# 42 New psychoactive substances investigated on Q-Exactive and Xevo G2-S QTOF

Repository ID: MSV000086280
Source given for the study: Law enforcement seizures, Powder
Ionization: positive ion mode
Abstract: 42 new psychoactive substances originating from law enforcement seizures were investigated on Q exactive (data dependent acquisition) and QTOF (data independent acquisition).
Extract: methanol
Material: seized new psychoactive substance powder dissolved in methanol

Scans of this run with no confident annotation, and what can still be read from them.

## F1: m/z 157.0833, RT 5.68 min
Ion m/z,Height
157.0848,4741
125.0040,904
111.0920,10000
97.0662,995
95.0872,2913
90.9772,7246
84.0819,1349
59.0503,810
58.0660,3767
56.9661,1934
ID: Small ions: 111.0920 C6H11N2+, 59.0503 C3H7O+. No confident formula. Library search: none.

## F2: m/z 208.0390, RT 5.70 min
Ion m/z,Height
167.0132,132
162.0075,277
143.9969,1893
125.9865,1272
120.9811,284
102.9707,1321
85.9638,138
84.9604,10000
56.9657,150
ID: Likely calcium adduct ion: CaC7H10N3O2+.

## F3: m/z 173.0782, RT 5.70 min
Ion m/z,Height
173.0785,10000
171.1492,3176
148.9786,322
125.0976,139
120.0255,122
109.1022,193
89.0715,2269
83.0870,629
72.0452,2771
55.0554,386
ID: No confident formula. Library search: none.

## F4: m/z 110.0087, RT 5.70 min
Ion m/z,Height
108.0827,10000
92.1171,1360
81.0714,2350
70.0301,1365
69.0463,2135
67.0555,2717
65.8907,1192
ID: No confident formula. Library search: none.

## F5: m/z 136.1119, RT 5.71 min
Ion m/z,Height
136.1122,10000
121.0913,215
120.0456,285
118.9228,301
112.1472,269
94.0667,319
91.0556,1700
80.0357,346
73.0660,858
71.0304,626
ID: Ion formula C9H14N+; adduct and structure open.

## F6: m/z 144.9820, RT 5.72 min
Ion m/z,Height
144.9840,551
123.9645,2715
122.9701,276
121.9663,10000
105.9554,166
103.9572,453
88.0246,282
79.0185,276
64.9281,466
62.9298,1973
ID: Likely inorganic or metal-containing ion.

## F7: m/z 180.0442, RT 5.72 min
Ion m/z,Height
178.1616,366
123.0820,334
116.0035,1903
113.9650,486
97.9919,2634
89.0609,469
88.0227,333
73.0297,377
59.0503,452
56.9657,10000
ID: Likely calcium adduct ion: CaC6H10N3O+.

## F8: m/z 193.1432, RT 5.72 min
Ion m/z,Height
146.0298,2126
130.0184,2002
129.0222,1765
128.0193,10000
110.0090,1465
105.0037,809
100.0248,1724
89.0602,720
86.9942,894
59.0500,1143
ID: Ion formula probably C12H18NO+. The selected precursor is its M+1 isotope peak.

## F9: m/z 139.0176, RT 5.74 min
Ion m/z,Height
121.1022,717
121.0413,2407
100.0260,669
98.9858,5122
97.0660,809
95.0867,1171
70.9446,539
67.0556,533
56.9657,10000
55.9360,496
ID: Likely calcium adduct ion: CaC4H7N2O+. A better scan would help confirm this.

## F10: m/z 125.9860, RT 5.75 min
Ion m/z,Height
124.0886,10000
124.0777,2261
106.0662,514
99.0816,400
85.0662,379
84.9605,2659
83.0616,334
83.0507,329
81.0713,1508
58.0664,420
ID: No confident formula. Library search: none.

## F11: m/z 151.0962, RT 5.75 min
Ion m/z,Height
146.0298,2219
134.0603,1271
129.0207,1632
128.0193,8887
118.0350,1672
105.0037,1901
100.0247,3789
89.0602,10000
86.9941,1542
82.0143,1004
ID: Likely Triethylene glycol, OCCOCCOCCO (C6H14O4, [M+H]+). Much of the strong signal is not assigned to this ion.

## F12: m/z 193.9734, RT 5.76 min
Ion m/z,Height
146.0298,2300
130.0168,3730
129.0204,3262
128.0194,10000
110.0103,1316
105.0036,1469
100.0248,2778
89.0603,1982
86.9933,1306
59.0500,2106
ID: No confident formula. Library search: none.

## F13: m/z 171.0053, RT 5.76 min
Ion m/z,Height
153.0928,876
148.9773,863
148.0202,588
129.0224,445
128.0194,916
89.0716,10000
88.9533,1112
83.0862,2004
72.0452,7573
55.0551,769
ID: No confident formula. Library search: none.

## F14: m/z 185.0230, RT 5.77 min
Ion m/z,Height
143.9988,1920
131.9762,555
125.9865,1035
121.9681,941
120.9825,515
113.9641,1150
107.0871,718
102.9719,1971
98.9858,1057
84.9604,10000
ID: Likely calcium adduct ion: CaC6H8N3Na+.

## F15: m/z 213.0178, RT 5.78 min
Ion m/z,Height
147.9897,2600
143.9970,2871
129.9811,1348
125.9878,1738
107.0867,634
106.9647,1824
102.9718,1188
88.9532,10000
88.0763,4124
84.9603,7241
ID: No confident formula. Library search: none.

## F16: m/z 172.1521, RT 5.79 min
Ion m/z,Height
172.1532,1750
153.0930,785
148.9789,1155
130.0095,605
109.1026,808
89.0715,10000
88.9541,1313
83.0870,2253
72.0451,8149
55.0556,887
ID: Likely formula C9H18N2O ([M+H]+, ion C9H19N2O+). The selected precursor is its M+1 isotope peak.

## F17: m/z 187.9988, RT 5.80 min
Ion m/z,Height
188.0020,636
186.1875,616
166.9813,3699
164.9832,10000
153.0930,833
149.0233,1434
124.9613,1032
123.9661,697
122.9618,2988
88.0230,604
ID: Likely inorganic or metal-containing ion.

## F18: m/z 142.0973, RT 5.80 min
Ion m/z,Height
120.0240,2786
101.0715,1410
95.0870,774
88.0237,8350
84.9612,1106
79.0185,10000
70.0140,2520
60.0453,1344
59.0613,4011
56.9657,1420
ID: Likely formula C6H11N3O ([M+H]+, ion C6H12N3O+). Much of the strong signal is not assigned to this ion.

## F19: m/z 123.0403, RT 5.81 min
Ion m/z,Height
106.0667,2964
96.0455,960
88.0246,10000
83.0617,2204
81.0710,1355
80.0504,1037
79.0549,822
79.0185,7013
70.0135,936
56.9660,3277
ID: No confident formula. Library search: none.

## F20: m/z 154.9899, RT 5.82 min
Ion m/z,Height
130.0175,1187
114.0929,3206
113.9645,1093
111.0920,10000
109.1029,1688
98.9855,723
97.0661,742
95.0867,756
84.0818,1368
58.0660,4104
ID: No confident formula. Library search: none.

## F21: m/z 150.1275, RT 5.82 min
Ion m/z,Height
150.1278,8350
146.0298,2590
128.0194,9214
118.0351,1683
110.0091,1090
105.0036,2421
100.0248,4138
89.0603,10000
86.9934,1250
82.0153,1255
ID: No confident formula. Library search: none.

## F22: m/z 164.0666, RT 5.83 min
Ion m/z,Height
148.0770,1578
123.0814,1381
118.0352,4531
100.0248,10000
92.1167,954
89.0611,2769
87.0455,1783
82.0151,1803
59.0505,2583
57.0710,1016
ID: Likely magnesium adduct ion: MgC6H10N3O+. A better scan would help confirm this.

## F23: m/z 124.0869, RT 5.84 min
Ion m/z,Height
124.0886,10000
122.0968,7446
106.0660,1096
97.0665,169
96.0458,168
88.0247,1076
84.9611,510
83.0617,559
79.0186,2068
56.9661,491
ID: Ion formula probably C6H10N3+.

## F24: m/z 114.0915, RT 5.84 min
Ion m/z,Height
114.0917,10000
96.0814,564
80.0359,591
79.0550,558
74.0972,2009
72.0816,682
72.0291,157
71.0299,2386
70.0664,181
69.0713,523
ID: Likely formula C6H11NO ([M+H]+, ion C6H12NO+).
Chance of each structure for C6H11NO [M+H]+: 0.39 Caprolactam, OC1=NCCCCC1; 0.03 azepan-4-one, O=C1CCCNCC1; 0.03 2-Acetylpyrrolidine, CC(=O)C1CCCN1; 0.55 other
Peaks: 69.0713 = C5H9+ (CH3NO lost); 70.0664 = C4H8N+ (C2H4O lost); 72.0816 = C4H10N+ (C2H2O lost); 79.0550 = C6H7+ (H2O + NH3 lost); 96.0814 = C6H10N+ (H2O lost); 114.0917 = C6H12NO+ precursor

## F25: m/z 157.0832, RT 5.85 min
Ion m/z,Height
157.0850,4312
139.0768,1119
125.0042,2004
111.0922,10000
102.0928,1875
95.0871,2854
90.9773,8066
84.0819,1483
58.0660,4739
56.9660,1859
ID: Small ions: 111.0922 C6H11N2+. No confident formula. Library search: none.

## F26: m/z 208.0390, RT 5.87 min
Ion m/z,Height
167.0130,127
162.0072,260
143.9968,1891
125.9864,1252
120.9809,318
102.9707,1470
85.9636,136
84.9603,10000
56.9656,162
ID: Likely calcium adduct ion: CaC7H10N3O2+.

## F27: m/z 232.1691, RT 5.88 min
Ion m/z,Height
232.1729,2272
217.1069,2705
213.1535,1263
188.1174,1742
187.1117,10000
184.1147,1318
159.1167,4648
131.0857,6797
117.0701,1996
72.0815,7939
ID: Ion formula probably C15H22NO+.
Peaks: 72.0815 = C4H10N+ (C11H12O lost); 117.0701 = C9H9+ (C6H13NO lost); 131.0857 = C10H11+ (C5H11NO lost); 159.1167 = C12H15+ (C3H7NO lost); 187.1117 = C13H15O+ (C2H7N lost); 232.1729 = C15H22NO+ precursor

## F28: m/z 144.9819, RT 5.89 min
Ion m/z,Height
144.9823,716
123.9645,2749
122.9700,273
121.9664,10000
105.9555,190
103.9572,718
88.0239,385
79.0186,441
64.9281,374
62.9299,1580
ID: Likely inorganic or metal-containing ion.

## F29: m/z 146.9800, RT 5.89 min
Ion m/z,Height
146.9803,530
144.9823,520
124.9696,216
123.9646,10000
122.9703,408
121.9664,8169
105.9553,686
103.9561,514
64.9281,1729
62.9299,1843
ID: Likely inorganic or metal-containing ion.

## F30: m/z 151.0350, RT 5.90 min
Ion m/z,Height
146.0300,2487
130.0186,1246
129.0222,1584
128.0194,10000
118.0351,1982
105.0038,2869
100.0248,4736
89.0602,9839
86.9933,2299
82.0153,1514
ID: Likely magnesium adduct ion: MgC5H7N2O2+.
